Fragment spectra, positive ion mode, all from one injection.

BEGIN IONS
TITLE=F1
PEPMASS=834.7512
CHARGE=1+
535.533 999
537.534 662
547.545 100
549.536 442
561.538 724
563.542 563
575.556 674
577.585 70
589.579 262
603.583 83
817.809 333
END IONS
The ion is C52H100NO6+. This scan alone may not settle the call. RT = 1648 s

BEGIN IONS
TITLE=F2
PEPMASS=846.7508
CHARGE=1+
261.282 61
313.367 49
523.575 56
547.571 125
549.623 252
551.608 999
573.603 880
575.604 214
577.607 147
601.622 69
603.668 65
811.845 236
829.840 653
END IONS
The ion is C53H100NO6+. This scan alone may not settle the call. RT = 1650 s

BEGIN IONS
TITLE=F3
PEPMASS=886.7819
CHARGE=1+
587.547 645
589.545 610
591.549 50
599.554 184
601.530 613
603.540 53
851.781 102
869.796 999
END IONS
Best ion formula, uncertain: C56H104NO6+. This scan alone may not settle the call. RT = 1652 s

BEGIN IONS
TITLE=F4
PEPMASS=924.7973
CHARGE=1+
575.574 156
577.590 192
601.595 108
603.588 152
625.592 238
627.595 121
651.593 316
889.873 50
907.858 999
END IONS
Best ion formula, uncertain: C59H106NO6+. RT = 1654 s

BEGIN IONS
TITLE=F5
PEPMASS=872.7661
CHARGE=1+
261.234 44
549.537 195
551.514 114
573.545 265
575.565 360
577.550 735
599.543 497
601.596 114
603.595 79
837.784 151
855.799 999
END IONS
Best ion formula, uncertain: C55H102NO6+. This scan alone may not settle the call. RT = 1654 s

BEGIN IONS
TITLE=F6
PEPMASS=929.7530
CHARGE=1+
597.560 92 C41H73O2+
599.600 262
623.617 86
625.577 438 C39H77O5+
626.623 52
647.598 999 C42H79O4+
648.579 116 C43H77NaO2+•
649.605 125
673.613 583 C44H81O4+
674.576 78
911.923 80
END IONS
Likely formula C59H102O6 ([M+Na]+, ion C59H102NaO6+). Likely class: Glycerolipids. This scan alone may not settle the call. RT = 1656 s

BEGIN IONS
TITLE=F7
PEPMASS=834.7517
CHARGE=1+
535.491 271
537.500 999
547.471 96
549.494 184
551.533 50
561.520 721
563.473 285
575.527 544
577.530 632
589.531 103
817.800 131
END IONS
The ion is C52H100NO6+. This scan alone may not settle the call. RT = 1656 s

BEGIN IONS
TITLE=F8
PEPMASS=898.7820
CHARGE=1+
287.246 62
575.605 63
577.553 999 C38H73O3+
599.526 144 C39H69NO3+•
625.541 200
881.794 560
END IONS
Best ion formula, uncertain: C57H104NO6+. RT = 1658 s

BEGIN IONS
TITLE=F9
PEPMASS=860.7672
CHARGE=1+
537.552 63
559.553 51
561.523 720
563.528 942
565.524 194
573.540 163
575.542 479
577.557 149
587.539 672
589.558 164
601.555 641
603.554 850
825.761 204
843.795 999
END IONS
Best ion formula, uncertain: C54H102NO6+. RT = 1659 s

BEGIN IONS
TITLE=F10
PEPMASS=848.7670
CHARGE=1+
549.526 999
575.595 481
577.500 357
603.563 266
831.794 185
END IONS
Best ion formula, uncertain: C53H102NO6+. RT = 1660 s

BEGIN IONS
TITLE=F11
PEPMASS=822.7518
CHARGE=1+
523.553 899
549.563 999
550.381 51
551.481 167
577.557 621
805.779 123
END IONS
Best ion formula, uncertain: C51H100NO6+. This scan alone may not settle the call. RT = 1661 s

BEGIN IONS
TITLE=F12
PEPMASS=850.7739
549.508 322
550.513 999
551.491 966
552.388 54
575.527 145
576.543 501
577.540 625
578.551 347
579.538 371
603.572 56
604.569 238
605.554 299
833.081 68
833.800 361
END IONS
Best ion formula, uncertain: C53H102NO6+. The selected precursor is its M+2 isotope peak. RT = 1662 s

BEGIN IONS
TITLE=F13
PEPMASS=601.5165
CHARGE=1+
93.070 197 C7H9+
95.085 742 C7H11+
97.101 231 C7H13+
107.085 197 C8H11+
109.101 502 C8H13+
121.101 396 C9H13+
123.117 297 C9H15+
135.117 397 C10H15+
137.132 145 C10H17+
149.132 218 C11H17+
163.148 136 C12H19+
263.237 270 C18H31O+
265.252 214 C18H33O+
601.518 999 C39H69O4+ (precursor)
END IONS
Best ion formula, uncertain: C39H69O4+. RT = 1664 s

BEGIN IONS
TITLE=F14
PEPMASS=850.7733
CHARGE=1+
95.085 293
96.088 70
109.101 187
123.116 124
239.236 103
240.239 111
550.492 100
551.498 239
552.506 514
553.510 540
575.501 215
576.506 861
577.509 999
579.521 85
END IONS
The ion is C53H102NO6+. The selected precursor is its M+2 isotope peak. RT = 1672 s

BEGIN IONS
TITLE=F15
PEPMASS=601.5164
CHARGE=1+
93.069 161 C7H9+
95.085 593 C7H11+
97.101 177 C7H13+
107.085 154 C8H11+
109.101 403 C8H13+
121.101 341 C9H13+
123.117 232 C9H15+
135.117 295 C10H15+
137.132 117 C10H17+
149.132 158 C11H17+
163.148 119 C12H19+
263.237 202 C18H31O+
265.252 147 C18H33O+
601.518 999 C39H69O4+ (precursor)
END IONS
Best ion formula, uncertain: C39H69O4+. RT = 1675 s

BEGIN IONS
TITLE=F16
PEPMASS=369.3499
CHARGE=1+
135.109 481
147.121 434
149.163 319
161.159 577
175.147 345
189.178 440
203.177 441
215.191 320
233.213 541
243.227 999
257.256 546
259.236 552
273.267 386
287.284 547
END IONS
Best ion formula, uncertain: C27H45+. This scan alone may not settle the call. Much of the strong signal is not assigned to this ion. RT = 1677 s

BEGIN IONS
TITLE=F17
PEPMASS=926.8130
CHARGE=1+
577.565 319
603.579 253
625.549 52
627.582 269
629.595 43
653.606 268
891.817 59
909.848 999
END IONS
Best ion formula, uncertain: C59H108NO6+. RT = 1681 s

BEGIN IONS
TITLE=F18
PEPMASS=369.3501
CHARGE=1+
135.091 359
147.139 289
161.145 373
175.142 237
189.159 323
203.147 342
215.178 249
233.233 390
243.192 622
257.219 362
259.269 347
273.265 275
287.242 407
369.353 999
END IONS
Best ion formula, uncertain: C27H45+. This scan alone may not settle the call. Much of the strong signal is not assigned to this ion. RT = 1685 s

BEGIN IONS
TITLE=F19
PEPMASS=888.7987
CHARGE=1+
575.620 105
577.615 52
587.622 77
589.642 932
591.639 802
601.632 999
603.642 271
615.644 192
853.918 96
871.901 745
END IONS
Best ion formula, uncertain: C56H106NO6+. RT = 1685 s

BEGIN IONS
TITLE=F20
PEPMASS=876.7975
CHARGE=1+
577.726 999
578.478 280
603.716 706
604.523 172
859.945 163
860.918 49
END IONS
The ion is C55H106NO6+. This scan alone may not settle the call. RT = 1687 s

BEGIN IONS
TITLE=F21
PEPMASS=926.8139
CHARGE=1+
287.237 93 C20H31O+
603.581 48
605.586 999 C40H77O3+
625.564 219
627.570 211 C42H75O3+
909.835 540
END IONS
Best ion formula, uncertain: C59H108NO6+. RT = 1689 s

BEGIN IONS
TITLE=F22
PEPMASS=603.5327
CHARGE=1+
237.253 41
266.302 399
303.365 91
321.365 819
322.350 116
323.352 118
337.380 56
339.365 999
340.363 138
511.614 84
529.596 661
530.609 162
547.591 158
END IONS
Best ion formula, uncertain: C39H71O4+. This scan alone may not settle the call. RT = 1690 s

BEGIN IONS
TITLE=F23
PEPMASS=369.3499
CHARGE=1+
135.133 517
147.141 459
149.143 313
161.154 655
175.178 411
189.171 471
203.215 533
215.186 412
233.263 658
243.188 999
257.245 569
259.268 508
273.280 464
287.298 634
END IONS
The ion is C27H45+. This scan alone may not settle the call. Much of the strong signal is not assigned to this ion. RT = 1693 s

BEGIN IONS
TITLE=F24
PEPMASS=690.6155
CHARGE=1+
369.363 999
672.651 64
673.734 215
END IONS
Best ion formula, uncertain: C47H80NO2+. This scan alone may not settle the call. RT = 1694 s

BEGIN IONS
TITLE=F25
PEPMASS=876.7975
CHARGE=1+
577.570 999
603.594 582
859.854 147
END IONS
The ion is C55H106NO6+. This scan alone may not settle the call. RT = 1695 s

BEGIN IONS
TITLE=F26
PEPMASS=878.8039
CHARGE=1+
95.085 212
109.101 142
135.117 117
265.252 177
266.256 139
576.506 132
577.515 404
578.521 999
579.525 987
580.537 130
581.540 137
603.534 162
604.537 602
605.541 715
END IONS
Best ion formula, uncertain: C55H106NO6+. The selected precursor is its M+2 isotope peak. RT = 1699 s

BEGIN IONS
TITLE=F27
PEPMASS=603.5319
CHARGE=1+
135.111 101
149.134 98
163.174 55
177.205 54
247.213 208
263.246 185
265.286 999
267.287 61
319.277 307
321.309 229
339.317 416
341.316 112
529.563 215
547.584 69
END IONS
Best ion formula, uncertain: C39H71O4+. RT = 1699 s

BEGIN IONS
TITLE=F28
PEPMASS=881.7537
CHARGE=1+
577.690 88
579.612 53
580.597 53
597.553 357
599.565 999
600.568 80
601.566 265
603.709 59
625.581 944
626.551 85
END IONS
The ion is C55H102NaO6+. This scan alone may not settle the call. RT = 1702 s

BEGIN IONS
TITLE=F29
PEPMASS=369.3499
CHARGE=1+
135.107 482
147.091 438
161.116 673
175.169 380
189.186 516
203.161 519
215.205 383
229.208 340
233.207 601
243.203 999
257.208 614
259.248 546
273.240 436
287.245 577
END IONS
Best ion formula, uncertain: C27H45+. This scan alone may not settle the call. Much of the strong signal is not assigned to this ion. RT = 1703 s

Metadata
Mass spectrometer: LTQ Velos ETD
Method: LC-MS/MS lipidomics positive mode
Run type: pooled QC
Study: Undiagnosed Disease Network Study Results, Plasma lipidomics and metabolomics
